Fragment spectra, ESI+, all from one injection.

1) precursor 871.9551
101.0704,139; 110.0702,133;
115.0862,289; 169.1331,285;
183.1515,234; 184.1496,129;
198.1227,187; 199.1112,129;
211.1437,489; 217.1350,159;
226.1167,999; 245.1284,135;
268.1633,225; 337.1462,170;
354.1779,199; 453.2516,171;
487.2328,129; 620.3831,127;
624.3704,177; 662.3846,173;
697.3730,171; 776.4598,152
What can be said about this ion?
Small ions: 115.0862 C5H11N2O+, 101.0704 C4H9N2O+. Elutes at 5.1 min.

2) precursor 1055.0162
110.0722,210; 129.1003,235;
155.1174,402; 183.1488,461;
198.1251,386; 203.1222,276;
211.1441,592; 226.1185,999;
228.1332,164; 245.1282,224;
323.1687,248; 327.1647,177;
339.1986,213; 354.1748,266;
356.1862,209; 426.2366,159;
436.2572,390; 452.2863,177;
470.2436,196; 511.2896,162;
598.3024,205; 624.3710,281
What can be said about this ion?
No confident match or formula. Elutes at 5.2 min.

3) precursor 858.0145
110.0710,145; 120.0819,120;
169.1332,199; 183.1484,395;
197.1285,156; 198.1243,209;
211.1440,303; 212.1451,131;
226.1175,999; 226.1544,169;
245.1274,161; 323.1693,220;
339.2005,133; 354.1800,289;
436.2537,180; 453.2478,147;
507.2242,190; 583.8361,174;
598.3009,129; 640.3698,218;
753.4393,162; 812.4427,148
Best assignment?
Small ions: 110.0710 C5H8N3+. Elutes at 5.1 min.

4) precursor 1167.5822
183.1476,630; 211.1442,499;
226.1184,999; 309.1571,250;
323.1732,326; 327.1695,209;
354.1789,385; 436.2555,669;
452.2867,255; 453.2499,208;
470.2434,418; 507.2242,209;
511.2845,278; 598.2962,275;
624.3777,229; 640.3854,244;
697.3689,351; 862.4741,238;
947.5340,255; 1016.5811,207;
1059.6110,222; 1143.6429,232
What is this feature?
Not annotated. Elutes at 5.1 min.

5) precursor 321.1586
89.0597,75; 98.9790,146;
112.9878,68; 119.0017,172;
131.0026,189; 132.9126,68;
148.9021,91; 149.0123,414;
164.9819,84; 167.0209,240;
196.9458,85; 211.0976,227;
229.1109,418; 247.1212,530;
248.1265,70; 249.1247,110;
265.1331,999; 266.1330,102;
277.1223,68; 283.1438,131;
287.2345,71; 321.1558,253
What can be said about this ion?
Tentative formulas, best first: C16H27NaO3P+ 0.15; C12H25N4O4S+ 0.10. Small ions: 89.0597 C4H9O2+. Elutes at 6.2 min.

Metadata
Organism or sample type: Homo sapiens
MS platform: maXis
Method: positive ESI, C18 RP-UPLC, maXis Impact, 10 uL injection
Clinical group: healthy
Extract: methanol-water (4:1)
Material: breast milk
MassIVE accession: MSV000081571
